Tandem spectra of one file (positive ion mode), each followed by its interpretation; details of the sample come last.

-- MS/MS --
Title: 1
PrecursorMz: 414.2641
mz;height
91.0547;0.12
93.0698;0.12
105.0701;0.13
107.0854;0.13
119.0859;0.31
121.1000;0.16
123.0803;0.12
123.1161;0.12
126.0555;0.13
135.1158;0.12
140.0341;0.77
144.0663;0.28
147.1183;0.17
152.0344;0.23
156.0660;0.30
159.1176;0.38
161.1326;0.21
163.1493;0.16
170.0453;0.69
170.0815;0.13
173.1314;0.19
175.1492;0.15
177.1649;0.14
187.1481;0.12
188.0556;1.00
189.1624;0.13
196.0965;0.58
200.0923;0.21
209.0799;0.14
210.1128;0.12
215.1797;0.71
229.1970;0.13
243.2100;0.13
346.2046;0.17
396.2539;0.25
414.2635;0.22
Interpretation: C25H36NO4+; most likely C25H35NO4 as [M+H]+. No structure assigned. It comes off at 354 s.
Peaks:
91.0547: C7H7+
93.0698: C7H9+
105.0701: C8H9+
107.0854: C8H11+
119.0859: C9H11+
121.1000: C9H13+
123.1161: C9H15+
126.0555: C6H8NO2+
135.1158: C10H15+
140.0341: C6H6NO3+
144.0663: C6H10NO3+
152.0344: C7H6NO3+
156.0660: C7H10NO3+
159.1176: C12H15+
161.1326: C12H17+
170.0453: C7H8NO4+
170.0815: C8H12NO3+
173.1314: C13H17+
187.1481: C14H19+
189.1624: C14H21+
196.0965: C10H14NO3+
200.0923: C9H14NO4+
209.0799: C11H13O4+
210.1128: C11H16NO3+
215.1797: C16H23+ loss of C9H13NO4
243.2100: C18H27+ loss of C7H9NO4
396.2539: C25H34NO3+ loss of H2O
414.2635: C25H36NO4+ (precursor)
Ranked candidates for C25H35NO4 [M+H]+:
Phomasetin, CC=CC=CC1C(C)=CC2CC(C)CCC2C1(C)C(O)=C1C(=O)C(CO)N(C)C1=O 48%
Coniosetin, CC=CC=CC1C(C)=CC2CC(C)CCC2C1(C)C(O)=C1C(=O)C(C(C)O)N=C1O 16%
something else 36%

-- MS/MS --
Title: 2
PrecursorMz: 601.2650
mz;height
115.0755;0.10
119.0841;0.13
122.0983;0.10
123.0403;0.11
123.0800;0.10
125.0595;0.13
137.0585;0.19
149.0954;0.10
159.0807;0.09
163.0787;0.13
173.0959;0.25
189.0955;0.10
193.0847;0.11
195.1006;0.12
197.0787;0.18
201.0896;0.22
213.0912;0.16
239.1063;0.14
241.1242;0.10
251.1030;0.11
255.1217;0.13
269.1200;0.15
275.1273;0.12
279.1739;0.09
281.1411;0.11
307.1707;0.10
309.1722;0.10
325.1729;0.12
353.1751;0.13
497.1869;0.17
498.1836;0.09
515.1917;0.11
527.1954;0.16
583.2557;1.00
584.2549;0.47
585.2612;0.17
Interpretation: Precursor loses H2O to 583.2557. Formula candidates: C31H36F3N4O5+, score 0.30. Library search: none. It comes off at 284 s.

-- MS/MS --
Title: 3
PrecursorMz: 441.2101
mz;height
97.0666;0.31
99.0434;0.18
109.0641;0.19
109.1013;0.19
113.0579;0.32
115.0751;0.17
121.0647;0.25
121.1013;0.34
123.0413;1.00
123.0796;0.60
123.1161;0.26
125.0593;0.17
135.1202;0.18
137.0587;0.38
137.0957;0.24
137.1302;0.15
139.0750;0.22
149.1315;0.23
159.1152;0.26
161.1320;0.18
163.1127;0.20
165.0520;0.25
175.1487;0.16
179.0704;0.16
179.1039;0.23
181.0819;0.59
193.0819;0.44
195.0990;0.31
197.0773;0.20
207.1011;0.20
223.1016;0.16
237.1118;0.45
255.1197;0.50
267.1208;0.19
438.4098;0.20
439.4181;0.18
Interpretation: C20H34NaO9+; most likely C20H34O9 as [M+Na]+. No structure assigned. This scan alone may not settle the call. It comes off at 364 s.
Peaks:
99.0434: C5H7O2+
109.0641: C7H9O+
109.1013: C8H13+
113.0579: C4H10NaO2+
115.0751: C6H11O2+
121.0647: C8H9O+
121.1013: C9H13+
123.1161: C9H15+
125.0593: C7H9O2+
137.0587: C8H9O2+
137.0957: C9H13O+
139.0750: C8H11O2+
149.1315: C11H17+
161.1320: C12H17+
163.1127: C11H15O+
165.0520: C7H10NaO3+
175.1487: C13H19+
179.0704: C10H11O3+
179.1039: C9H16NaO2+
181.0819: C8H14NaO3+
193.0819: C9H14NaO3+
195.0990: C9H16NaO3+
197.0773: C8H14NaO4+
207.1011: C12H15O3+
237.1118: C13H17O4+
255.1197: C11H20NaO5+ loss of C9H14O4

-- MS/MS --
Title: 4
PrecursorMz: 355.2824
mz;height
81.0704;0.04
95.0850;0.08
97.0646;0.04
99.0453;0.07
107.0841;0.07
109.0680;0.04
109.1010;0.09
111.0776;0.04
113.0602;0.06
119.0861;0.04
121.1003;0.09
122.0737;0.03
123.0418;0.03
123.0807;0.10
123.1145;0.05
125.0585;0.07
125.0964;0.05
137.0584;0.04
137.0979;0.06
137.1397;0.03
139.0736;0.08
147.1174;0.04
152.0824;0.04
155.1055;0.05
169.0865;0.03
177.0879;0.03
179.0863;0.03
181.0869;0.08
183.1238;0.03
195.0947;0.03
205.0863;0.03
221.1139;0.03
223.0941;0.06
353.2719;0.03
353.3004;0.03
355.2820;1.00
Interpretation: Ion formula probably C21H39O4+. This scan alone may not settle the call. It comes off at 336 s.
Peaks:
81.0704: C6H9+
95.0850: C7H11+
97.0646: C6H9O+
107.0841: C8H11+
109.1010: C8H13+
113.0602: C6H9O2+
119.0861: C9H11+
121.1003: C9H13+
125.0585: C7H9O2+
125.0964: C8H13O+
137.0584: C8H9O2+
147.1174: C11H15+
155.1055: C9H15O2+
169.0865: C9H13O3+ loss of C12H26O
181.0869: C10H13O3+ loss of C11H26O
355.2820: C21H39O4+ (precursor)

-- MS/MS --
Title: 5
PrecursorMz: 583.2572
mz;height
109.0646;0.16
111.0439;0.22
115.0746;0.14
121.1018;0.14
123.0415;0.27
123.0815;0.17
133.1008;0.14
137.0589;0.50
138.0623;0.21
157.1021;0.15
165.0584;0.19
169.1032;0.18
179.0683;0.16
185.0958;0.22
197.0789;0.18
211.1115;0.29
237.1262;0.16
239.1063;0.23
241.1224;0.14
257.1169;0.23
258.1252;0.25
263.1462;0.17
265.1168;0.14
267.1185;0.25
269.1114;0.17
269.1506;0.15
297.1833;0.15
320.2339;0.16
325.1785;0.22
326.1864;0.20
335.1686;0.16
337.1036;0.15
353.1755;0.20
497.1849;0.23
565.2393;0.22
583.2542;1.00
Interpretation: Fragments with one fitting formula: 133.1008 C10H13+, 121.1018 C9H13+. No formula scored well. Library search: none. It comes off at 284 s.

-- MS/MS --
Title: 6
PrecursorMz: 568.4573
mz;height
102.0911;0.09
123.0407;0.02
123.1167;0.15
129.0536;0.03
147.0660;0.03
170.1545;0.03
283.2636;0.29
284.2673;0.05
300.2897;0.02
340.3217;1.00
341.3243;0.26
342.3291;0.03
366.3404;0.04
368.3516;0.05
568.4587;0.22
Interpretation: C33H62NO6+; most likely C33H61NO6 as [M+H]+. No structure assigned. This scan alone may not settle the call. It comes off at 342 s.
Peaks:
102.0911: C5H12NO+
123.1167: C9H15+
283.2636: C18H35O2+
340.3217: C21H42NO2+
368.3516: C23H46NO2+
568.4587: C33H62NO6+ (precursor)
Ranked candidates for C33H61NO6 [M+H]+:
CCCCCCCCCCCCCCCCCC(=O)OCCN1C(C)(C)CC(OC(=O)CCC(=O)O)CC1(C)C (in silico) 15%
something else 85%

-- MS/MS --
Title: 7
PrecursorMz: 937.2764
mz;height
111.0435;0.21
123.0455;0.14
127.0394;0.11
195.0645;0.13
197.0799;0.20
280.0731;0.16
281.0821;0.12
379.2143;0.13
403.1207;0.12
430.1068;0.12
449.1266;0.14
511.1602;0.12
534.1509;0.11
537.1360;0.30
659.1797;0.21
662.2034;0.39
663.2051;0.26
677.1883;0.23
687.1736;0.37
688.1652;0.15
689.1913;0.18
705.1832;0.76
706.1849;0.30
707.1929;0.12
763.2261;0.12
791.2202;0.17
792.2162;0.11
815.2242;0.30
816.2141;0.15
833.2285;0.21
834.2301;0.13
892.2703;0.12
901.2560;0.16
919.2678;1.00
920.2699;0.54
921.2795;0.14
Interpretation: Precursor loses H2O to 919.2678, 2 H2O to 901.2560, C6H10O4 to 791.2202. No formula scored well. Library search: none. It comes off at 296 s.

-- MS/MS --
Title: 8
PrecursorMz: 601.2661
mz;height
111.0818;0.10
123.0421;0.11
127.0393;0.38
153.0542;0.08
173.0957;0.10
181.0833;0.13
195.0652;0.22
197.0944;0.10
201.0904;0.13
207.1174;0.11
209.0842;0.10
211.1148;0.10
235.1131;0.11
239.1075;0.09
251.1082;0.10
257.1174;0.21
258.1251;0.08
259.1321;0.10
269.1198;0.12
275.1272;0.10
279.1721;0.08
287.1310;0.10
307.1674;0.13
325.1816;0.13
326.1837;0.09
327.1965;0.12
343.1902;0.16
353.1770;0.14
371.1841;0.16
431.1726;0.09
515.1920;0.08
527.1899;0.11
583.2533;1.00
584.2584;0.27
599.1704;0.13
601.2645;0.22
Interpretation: Precursor loses H2O to 583.2533. Formula candidates: C33H37N4O7+, score 0.17; C27H46NaO11S+, score 0.11. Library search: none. It comes off at 278 s.

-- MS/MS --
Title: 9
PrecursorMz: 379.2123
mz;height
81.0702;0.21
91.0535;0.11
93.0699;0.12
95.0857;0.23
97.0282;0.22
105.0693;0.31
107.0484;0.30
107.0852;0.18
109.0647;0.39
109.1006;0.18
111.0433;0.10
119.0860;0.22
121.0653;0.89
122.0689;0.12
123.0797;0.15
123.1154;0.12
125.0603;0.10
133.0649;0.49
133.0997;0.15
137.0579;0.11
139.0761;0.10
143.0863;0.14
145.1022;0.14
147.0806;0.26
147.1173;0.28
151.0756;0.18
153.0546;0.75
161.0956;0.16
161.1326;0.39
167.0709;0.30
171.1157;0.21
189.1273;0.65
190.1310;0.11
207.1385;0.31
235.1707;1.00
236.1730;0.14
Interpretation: C21H31O6+; most likely C21H30O6 as [M+H]+. No structure assigned. It comes off at 279 s.
Peaks:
81.0702: C6H9+
91.0535: C7H7+
93.0699: C7H9+
95.0857: C7H11+
97.0282: C5H5O2+
105.0693: C8H9+
107.0484: C7H7O+
107.0852: C8H11+
109.0647: C7H9O+
109.1006: C8H13+
111.0433: C6H7O2+
119.0860: C9H11+
121.0653: C8H9O+
123.1154: C9H15+
125.0603: C7H9O2+
133.0649: C9H9O+
133.0997: C10H13+
139.0761: C8H11O2+
143.0863: C11H11+
147.0806: C10H11O+
147.1173: C11H15+
151.0756: C9H11O2+
153.0546: C8H9O3+
161.0956: C11H13O+
161.1326: C12H17+
167.0709: C9H11O3+
171.1157: C13H15+
189.1273: C13H17O+ loss of C8H14O5
207.1385: C13H19O2+ loss of C8H12O4

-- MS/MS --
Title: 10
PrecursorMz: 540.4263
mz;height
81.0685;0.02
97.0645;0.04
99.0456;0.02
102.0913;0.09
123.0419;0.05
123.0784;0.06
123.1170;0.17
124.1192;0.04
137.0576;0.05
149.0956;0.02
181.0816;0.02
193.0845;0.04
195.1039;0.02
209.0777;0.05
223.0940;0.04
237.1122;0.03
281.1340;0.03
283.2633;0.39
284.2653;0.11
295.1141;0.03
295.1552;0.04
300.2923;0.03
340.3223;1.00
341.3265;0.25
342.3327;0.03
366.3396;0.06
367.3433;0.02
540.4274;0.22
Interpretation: C31H58NO6+; most likely C31H57NO6 as [M+H]+. No structure assigned. Likely class: Fatty Acyls. It comes off at 321 s.
Peaks:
102.0913: C5H12NO+
123.1170: C9H15+
283.2633: C18H35O2+
295.1552: C16H23O5+
340.3223: C21H42NO2+
540.4274: C31H58NO6+ (precursor)
Ranked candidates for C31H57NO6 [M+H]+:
CCCCCCCCCCCCCCCC(=O)OCCN1C(C)(C)CC(OC(=O)CCC(=O)O)CC1(C)C (in silico) 23%
something else 77%

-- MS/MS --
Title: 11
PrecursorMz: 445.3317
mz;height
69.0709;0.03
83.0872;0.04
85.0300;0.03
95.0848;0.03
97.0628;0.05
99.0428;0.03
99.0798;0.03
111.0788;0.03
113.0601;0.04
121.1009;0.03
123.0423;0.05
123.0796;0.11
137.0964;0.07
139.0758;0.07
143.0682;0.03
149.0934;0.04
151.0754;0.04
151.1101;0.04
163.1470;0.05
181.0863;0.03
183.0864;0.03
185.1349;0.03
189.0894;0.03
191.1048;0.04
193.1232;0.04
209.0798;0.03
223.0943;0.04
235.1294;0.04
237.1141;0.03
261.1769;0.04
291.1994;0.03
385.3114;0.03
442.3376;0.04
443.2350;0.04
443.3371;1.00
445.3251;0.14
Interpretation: Ion formula probably C28H45O4+. This scan alone may not settle the call. Some main peaks are unassigned, so the spectrum may be mixed. It comes off at 354 s.

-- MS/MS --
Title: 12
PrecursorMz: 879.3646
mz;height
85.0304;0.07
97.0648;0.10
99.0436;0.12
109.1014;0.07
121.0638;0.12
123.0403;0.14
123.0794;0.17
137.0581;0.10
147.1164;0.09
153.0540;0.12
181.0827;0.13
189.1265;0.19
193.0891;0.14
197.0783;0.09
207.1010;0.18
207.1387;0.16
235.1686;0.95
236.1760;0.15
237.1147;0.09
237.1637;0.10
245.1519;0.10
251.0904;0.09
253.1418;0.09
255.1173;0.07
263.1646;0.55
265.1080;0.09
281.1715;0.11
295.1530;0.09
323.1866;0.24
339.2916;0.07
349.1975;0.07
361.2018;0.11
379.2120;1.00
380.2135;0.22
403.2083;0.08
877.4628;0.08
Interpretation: Fragments with one fitting formula: 147.1164 C11H15+, 109.1014 C8H13+. No formula scored well. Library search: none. It comes off at 300 s.

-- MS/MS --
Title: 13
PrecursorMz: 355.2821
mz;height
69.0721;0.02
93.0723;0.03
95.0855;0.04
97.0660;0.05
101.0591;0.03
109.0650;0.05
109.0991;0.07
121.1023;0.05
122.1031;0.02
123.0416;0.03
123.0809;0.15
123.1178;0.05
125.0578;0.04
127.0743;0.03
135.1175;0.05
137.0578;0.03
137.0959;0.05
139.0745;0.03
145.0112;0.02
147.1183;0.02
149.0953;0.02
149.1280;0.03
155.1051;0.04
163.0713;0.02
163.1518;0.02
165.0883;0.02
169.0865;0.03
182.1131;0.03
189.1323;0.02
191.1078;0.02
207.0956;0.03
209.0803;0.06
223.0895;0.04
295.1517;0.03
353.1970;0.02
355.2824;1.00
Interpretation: Ion formula probably C21H39O4+. This scan alone may not settle the call. It comes off at 338 s.

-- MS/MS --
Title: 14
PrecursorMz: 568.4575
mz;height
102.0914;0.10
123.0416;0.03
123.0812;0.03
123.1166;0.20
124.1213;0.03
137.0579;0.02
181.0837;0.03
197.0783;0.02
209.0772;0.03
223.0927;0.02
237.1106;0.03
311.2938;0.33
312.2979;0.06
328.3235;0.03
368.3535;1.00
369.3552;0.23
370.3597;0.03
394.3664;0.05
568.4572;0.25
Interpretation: C33H62NO6+; most likely C33H61NO6 as [M+H]+. No structure assigned. It comes off at 339 s.
Peaks:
102.0914: C5H12NO+
123.1166: C9H15+
311.2938: C20H39O2+
368.3535: C23H46NO2+
394.3664: C25H48NO2+ loss of C8H14O4
568.4572: C33H62NO6+ (precursor)
Ranked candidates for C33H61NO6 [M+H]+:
CCCCCCCCCCCCCCCCCC(=O)OCCN1C(C)(C)CC(OC(=O)CCC(=O)O)CC1(C)C (in silico) 21%
something else 79%

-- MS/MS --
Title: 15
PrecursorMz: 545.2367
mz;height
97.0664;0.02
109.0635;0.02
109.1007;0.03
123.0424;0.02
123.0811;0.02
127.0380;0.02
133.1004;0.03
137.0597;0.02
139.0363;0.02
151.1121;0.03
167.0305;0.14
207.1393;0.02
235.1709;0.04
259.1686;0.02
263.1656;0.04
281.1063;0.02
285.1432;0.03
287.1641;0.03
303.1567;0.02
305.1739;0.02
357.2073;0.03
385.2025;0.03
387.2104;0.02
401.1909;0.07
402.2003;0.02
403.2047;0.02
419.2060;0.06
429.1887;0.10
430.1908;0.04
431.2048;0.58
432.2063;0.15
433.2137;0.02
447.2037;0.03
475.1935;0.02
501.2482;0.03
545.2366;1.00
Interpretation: Ion formula probably C29H37O10+. This scan alone may not settle the call. It comes off at 280 s.
Peaks:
109.1007: C8H13+
133.1004: C10H13+
151.1121: C10H15O+
263.1656: C16H23O3+
287.1641: C18H23O3+
357.2073: C22H29O4+ loss of C7H8O6
385.2025: C23H29O5+ loss of C6H8O5
419.2060: C23H31O7+ loss of C6H6O3
429.1887: C24H29O7+ loss of C5H8O3
431.2048: C24H31O7+ loss of C5H6O3
447.2037: C24H31O8+ loss of C5H6O2
501.2482: C28H37O8+ loss of CO2
545.2366: C29H37O10+ (precursor)

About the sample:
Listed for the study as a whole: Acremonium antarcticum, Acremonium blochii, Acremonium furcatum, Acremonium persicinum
Instrument: impact HD
Preparation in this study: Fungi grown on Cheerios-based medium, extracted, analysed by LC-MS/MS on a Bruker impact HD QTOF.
This injection: medium: Cheerios-based medium; method: LC-MS/MS, Bruker impact HD
Study: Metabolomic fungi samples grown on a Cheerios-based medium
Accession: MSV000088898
